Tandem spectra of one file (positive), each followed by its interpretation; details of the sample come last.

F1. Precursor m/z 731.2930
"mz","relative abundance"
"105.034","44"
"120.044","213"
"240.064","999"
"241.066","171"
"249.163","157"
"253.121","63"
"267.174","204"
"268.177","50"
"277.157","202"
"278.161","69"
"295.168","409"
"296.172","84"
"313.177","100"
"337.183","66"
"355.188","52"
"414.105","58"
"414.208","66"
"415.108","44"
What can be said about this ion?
Formula candidates: C38H43N4O11+ 0.13; C41H44N2NaO9+ 0.10. Eluted at 435 s.

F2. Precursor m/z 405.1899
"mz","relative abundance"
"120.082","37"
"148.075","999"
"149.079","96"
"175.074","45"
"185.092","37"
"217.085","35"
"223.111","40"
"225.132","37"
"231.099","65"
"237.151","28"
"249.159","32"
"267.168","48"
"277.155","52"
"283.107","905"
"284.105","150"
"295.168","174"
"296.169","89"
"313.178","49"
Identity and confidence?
Reads as metal adduct ion. Estimated probability 0.57. Eluted at 441 s.

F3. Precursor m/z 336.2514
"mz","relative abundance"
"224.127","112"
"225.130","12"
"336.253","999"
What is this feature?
Ion formula C20H34NO3+; adduct and structure open. Estimated probability 0.99. Eluted at 450 s.
Peak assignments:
336.253 = precursor
224.127 = C12H18NO3+

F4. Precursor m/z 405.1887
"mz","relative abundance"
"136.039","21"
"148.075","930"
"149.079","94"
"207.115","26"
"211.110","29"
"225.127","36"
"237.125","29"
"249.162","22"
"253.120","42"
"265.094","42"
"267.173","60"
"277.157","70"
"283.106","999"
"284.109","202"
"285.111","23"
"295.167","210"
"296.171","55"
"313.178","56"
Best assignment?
Reads as metal adduct ion. Estimated probability 0.57. Eluted at 480 s.

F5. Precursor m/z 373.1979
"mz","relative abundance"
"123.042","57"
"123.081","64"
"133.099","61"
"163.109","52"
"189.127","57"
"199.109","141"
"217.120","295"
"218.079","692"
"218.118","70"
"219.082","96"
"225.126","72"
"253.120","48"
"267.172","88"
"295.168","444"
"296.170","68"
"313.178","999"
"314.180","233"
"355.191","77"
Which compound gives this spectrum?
Tentative composition C22H29O5+. Estimated probability 0.55. Eluted at 480 s.
Peak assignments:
355.191 = C22H27O4+ (H2O lost)
313.178 = C20H25O3+ (C2H4O2 lost)
295.168 = C20H23O2+ (C2H6O3 lost)
267.172 = C19H23O+
253.120 = C17H17O2+
225.126 = C16H17O+
217.120 = C14H17O2+
199.109 = C14H15O+
189.127 = C13H17O+
133.099 = C10H13+
123.081 = C8H11O+
123.042 = C7H7O2+

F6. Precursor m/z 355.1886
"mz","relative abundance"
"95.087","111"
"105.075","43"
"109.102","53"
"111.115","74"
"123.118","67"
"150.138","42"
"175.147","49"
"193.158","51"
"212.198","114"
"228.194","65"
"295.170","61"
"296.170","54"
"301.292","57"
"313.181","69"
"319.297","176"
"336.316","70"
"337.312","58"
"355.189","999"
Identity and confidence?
Neutral losses: C2H4O2 to 295.170. By mass alone: 123.118 C9H15+, 111.115 C8H15+, 109.102 C8H13+, 95.087 C7H11+. Eluted at 483 s.

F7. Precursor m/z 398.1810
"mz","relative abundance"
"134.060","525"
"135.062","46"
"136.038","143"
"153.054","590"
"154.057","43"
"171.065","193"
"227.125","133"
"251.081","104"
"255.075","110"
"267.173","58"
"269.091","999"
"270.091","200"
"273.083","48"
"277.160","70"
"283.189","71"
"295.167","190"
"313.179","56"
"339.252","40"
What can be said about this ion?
No confident match or formula. Eluted at 495 s.

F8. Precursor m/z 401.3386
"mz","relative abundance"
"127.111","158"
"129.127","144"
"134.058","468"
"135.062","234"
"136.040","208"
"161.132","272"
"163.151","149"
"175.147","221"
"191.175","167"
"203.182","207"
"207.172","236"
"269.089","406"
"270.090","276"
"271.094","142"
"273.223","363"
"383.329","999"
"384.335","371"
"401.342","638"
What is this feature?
Tentative composition C27H45O2+. Estimated probability 0.69. Eluted at 505 s.
Peak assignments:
401.342 = precursor
383.329 = C27H43O+ (H2O lost)
273.223 = C19H29O+
207.172 = C14H23O+
175.147 = C13H19+
161.132 = C12H17+
129.127 = C8H17O+
127.111 = C8H15O+
Chance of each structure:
alfacalcidol, C=C1C(=CC=C2CCCC3(C)C2CCC3C(C)CCCC(C)C)CC(O)CC1O as [M+H]+: 24%
7alpha,25-dihydroxycholesterol, CC(CCCC(C)(C)O)C1CCC2C3C(O)C=C4CC(O)CCC4(C)C3CCC12C as [M+H-H2O]+: 6%
3beta-hydroxy-5-cholesten-26-al, CC(C=O)CCCC(C)C1CCC2C3CC=C4CC(O)CCC4(C)C3CCC12C as [M+H]+: 3%
other: 67%

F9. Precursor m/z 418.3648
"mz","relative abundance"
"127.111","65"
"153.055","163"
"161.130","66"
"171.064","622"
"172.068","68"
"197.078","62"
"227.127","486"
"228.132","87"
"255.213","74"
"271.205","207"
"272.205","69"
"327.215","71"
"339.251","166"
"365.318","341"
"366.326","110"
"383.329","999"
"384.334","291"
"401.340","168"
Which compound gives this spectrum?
Ion C27H48NO2+, likely [M+NH4]+ of C27H44O2; structure open. Much of the strong signal is not assigned to this ion. Eluted at 520 s.

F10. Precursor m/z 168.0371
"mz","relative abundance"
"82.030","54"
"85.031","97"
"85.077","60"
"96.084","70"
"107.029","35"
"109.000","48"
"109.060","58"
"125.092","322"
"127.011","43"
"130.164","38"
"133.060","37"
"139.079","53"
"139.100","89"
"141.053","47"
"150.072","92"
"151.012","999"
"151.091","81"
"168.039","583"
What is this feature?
Tentative composition C4H7N3NaO3+. Estimated probability 0.57. Eluted at 557 s.
Peak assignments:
168.039 = precursor
151.012 = C4H4N2NaO3+ (NH3 lost)
127.011 = C2H4N2NaO3+ (C2H3N lost)
109.000 = C2H2N2NaO2+ (C2H5NO lost)
82.030 = C4H4NO+ (H3N2NaO2 lost)
Chance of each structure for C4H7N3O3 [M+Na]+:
N-(carbamoylcarbamoyl)acetamide, CC(=O)NC(=O)NC(N)=O: 20%
other: 80%

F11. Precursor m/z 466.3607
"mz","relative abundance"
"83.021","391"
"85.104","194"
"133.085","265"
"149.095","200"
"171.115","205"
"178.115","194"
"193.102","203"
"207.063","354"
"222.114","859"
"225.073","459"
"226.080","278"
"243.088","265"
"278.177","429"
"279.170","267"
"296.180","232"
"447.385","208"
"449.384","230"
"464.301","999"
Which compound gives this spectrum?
No annotation. Eluted at 569 s.

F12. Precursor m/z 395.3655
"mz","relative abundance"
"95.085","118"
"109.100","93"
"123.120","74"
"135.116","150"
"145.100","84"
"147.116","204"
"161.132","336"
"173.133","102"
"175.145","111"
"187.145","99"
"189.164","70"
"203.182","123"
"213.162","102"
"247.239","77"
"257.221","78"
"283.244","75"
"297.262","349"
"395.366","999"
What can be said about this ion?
Tentative composition C29H47+. Eluted at 602 s.

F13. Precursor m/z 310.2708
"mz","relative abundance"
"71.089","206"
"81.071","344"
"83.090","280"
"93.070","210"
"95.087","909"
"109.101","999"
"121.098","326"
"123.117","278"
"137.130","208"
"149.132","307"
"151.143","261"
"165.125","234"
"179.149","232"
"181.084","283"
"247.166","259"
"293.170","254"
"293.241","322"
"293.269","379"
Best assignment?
Tentative composition C19H36NO2+. This scan alone may not settle the call. Eluted at 612 s.

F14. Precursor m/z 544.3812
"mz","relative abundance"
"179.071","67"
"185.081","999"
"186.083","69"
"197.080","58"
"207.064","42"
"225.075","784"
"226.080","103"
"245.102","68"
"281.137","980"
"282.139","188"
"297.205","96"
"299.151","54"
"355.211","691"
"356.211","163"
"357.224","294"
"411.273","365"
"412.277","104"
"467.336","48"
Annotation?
Tentative composition C29H54NO8+. Estimated probability 0.68. Eluted at 668 s.
Peak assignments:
467.336 = C27H47O6+ (C2H7NO2 lost)
411.273 = C23H39O6+
357.224 = C19H33O6+
355.211 = C19H31O6+
297.205 = C17H29O4+
281.137 = C15H21O5+
245.102 = C11H17O6+
225.075 = C11H13O5+
207.064 = C11H11O4+
197.080 = C10H13O4+
185.081 = C9H13O4+
179.071 = C10H11O3+

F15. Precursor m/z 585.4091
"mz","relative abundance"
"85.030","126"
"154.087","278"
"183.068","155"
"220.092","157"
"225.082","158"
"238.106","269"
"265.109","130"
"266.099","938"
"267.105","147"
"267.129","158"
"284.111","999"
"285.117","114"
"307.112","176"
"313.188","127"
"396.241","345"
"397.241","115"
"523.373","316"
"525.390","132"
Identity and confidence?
Neutral losses: C2H4O2 to 525.390. By mass alone: 85.030 C4H5O2+. Eluted at 681 s.

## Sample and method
Organism or sample type: Euphorbia milii
Mass spectrometer: Maxis II q-TOF
Preparation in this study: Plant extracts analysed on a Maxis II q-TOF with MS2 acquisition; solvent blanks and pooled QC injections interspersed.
This injection: material: stem
Dataset: Various plant parts
Tags: Euphorbia, LC-MS
